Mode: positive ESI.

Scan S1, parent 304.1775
86.0966:13[C5H12N+] 98.0602:10[C5H8NO+] 120.0808:6[C8H10N+ (C7H12N4O2 lost)] 132.1019:6[C6H14NO2+ (C9H8N4 lost)] 145.0606:3 175.0868:3 187.1440:6[C9H19N2O2+ (C6H3N3 lost)] 200.1070:6[C13H14NO+ (C2H8N4O lost)] 217.1339:31[C13H17N2O+ (C2H5N3O lost)] 240.1342:3 244.1445:6[C14H18N3O+ (CH4N2O lost)] 245.1286:100[C14H17N2O2+ (CH5N3 lost)] 287.1502:14[C15H19N4O2+ (NH3 lost)] 304.1765:90[C15H22N5O2+ precursor]
-> Likely N=C(N)NCCCC1NC(=O)C(Cc2ccccc2)NC1=O or a close isomer (C15H21N5O2, [M+H]+). Likely class: Carboxylic acids and derivatives. Eluted at 1.0 min.
Ranked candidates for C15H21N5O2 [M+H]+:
- N=C(N)NCCCC1NC(=O)C(Cc2ccccc2)NC1=O: 0.71
- something else: 0.29

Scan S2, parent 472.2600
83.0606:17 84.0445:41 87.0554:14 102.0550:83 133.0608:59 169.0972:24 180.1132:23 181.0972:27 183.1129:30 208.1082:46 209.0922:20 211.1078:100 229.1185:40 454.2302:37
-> By mass alone: 169.0972 C8H13N2O2+, 102.0550 C4H8NO2+, 87.0554 C3H7N2O+, 84.0445 C4H6NO+, 83.0606 C4H7N2+. Often a marker: 84.0445 (glutamate or glutamine fragment); isomers are possible. Candidate ion formulas, none certain: C29H34N3O3+ (score 0.23, explains 82%). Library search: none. Eluted at 1.0 min.

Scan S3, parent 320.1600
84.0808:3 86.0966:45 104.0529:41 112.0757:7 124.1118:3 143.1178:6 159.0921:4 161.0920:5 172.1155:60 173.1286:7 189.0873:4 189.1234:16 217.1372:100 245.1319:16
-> By mass alone: 173.1286 C8H17N2O2+, 161.0920 C6H13N2O3+, 143.1178 C7H15N2O+, 112.0757 C6H10NO+, 86.0966 C5H12N+. Often a marker: 86.0966 (leucine or isoleucine immonium); isomers are possible. Formula: undetermined. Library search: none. Eluted at 1.0 min.

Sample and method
Species: Bacillus cereus
Instrument: Q Exactive
Preparation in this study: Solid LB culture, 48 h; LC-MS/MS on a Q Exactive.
Study design: Bacillus cereus AH187 wild type and mutant strains were grown on solid LB medium for 48 h. The design compares mutants with the wild type by untargeted mass spectrometry.
Sample: medium: LB agar; time: 48 h; strain: AH187
Title: Baccereus
Repository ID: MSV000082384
